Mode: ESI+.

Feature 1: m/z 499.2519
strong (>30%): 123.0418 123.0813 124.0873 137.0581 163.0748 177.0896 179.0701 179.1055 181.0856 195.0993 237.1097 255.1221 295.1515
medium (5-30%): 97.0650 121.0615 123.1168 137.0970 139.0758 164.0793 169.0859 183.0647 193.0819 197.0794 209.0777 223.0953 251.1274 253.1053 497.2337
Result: Ion formula probably C23H40NaO10+. RT 699 s.
Annotated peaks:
- 295.1515: C14H24NaO5+
- 253.1053: C11H18NaO5+
- 237.1097: C11H18NaO4+
- 223.0953: C10H16NaO4+
- 209.0777: C9H14NaO4+
- 197.0794: C8H14NaO4+
- 195.0993: C9H16NaO3+
- 183.0647: C9H11O4+
- 181.0856: C10H13O3+
- 179.1055: C9H16NaO2+
- 179.0701: C10H11O3+
- 177.0896: C9H14NaO2+
- 169.0859: C9H13O3+
- 163.0748: C10H11O2+
- 139.0758: C8H11O2+
- 137.0970: C9H13O+
- 137.0581: C6H10NaO2+
- 123.1168: C9H15+
- 123.0813: C8H11O+
- 123.0418: C5H8NaO2+
- 121.0615: C6H10NaO+
- 97.0650: C6H9O+

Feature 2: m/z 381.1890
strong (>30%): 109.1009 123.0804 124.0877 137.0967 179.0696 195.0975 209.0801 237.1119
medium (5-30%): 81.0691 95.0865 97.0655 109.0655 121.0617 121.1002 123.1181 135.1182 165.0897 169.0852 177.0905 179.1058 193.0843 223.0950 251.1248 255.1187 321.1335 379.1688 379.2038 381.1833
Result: Ion formula probably C18H30NaO7+. This spectrum alone may not be enough to confirm it. RT 651 s.
Annotated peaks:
- 321.1335: C15H22NaO6+
- 251.1248: C12H20NaO4+
- 223.0950: C10H16NaO4+
- 193.0843: C9H14NaO3+
- 177.0905: C11H13O2+
- 165.0897: C8H14NaO2+
- 137.0967: C9H13O+
- 135.1182: C10H15+
- 123.1181: C9H15+
- 123.0804: C8H11O+
- 121.0617: C6H10NaO+
- 109.1009: C8H13+
- 109.0655: C7H9O+
- 97.0655: C6H9O+
- 95.0865: C7H11+
- 81.0691: C6H9+

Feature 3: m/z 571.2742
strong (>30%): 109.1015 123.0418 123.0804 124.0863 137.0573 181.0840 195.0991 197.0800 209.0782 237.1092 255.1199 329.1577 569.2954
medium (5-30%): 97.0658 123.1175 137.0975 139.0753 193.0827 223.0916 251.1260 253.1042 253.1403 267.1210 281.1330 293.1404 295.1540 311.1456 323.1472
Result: Low-mass fragments fit 137.0975 C9H13O+, 123.1175 C9H15+, 109.1015 C8H13+, 97.0658 C6H9O+. Formula: undetermined. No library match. RT 660 s.

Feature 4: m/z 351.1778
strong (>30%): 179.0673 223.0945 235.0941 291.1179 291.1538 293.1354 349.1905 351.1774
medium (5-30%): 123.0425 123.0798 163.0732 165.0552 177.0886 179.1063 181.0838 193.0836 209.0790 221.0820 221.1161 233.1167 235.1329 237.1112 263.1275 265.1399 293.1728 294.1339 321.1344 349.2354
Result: Likely formula C17H28O6 ([M+Na]+, ion C17H28NaO6+). RT 762 s.
Annotated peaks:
- 351.1774: C17H28NaO6+ precursor
- 293.1728: C15H26NaO4+
- 293.1354: C14H22NaO5+
- 265.1399: C13H22NaO4+
- 235.1329: C14H19O3+
- 235.0941: C11H16NaO4+
- 223.0945: C10H16NaO4+
- 209.0790: C9H14NaO4+
- 193.0836: C9H14NaO3+
- 181.0838: C8H14NaO3+
- 179.1063: C11H15O2+
- 179.0673: C8H12NaO3+
- 177.0886: C9H14NaO2+
- 165.0552: C9H9O3+
- 163.0732: C8H12NaO2+
- 123.0798: C8H11O+
- 123.0425: C5H8NaO2+

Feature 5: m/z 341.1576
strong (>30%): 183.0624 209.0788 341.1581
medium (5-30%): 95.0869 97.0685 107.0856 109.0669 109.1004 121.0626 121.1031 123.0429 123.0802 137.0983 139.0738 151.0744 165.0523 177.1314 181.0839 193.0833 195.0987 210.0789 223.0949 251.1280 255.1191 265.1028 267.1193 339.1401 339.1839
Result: Ion formula probably C15H26NaO7+. This spectrum alone may not be enough to confirm it. RT 719 s.
Annotated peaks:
- 341.1581: C15H26NaO7+ precursor
- 267.1193: C12H20NaO5+
- 255.1191: C11H20NaO5+
- 251.1280: C14H19O4+
- 223.0949: C10H16NaO4+
- 209.0788: C9H14NaO4+
- 195.0987: C9H16NaO3+
- 193.0833: C9H14NaO3+
- 183.0624: C7H12NaO4+
- 181.0839: C8H14NaO3+
- 165.0523: C7H10NaO3+
- 151.0744: C7H12NaO2+
- 139.0738: C6H12NaO2+
- 123.0802: C8H11O+
- 123.0429: C5H8NaO2+
- 121.0626: C6H10NaO+
- 109.1004: C8H13+
- 107.0856: C8H11+
- 95.0869: C7H11+

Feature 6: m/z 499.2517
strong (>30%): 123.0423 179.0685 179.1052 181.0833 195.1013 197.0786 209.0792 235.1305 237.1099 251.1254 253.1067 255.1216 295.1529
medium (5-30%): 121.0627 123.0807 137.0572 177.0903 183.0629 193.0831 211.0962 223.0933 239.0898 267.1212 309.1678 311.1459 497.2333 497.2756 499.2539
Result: Ranked ion formulas (unconfirmed): C23H40NaO10+ 0.16. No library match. RT 729 s.

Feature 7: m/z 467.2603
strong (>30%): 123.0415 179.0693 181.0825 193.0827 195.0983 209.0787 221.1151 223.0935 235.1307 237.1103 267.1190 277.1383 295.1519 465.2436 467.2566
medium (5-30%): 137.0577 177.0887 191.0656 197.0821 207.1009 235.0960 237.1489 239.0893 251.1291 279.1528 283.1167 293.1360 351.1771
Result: Formula: undetermined. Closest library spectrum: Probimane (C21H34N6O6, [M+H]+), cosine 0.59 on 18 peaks; too weak to name it. RT 754 s.

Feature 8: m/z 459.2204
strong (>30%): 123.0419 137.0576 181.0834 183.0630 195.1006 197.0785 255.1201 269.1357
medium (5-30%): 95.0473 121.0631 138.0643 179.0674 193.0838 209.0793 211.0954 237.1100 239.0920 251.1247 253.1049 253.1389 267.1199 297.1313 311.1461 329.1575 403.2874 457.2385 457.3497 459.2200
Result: Ranked ion formulas (unconfirmed): C20H36NaO10+ 0.14. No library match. RT 755 s.

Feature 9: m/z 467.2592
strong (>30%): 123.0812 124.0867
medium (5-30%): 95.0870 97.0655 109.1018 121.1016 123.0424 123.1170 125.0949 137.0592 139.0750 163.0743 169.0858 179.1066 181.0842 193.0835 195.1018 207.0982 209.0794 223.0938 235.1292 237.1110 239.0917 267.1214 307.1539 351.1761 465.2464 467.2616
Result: Low-mass fragments fit 123.1170 C9H15+, 121.1016 C9H13+, 109.1018 C8H13+, 95.0870 C7H11+. Formula: undetermined. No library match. RT 662 s.

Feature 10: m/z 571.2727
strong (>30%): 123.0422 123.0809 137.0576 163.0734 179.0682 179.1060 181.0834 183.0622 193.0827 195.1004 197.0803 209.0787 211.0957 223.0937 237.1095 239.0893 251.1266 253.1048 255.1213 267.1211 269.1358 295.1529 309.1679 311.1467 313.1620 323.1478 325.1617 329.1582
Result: Ranked ion formulas (unconfirmed): C26H44NaO12+ 0.14. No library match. RT 719 s.

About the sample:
Sample origin: Homo sapiens
MS platform: maXis
Preparation in this study: Dry fecal swabs extracted with 90% ethanol, resuspended in 50% methanol; internal standards sulfonamides; C18 reverse-phase UHPLC, Bruker maXis Impact HD, positive ESI.
Run details: extract: 90% ethanol, resuspended in 50% methanol; material: feces (swab extract); method: C18 RP-UHPLC, positive ESI, Bruker maXis Impact HD
Project: feeding study
